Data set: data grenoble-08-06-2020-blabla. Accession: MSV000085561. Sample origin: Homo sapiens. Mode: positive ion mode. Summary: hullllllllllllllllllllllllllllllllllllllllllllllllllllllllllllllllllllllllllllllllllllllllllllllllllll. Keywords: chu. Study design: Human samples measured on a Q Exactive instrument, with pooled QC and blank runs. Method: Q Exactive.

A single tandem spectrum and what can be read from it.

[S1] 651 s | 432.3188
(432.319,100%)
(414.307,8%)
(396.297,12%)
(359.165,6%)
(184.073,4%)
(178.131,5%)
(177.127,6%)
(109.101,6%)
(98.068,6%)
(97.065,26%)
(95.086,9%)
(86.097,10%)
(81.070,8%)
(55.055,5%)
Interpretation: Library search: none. No formula scored well. Low-mass fragments fit 109.101 C8H13+, 97.065 C6H9O+, 95.086 C7H11+, 86.097 C5H12N+, 81.070 C6H9+.
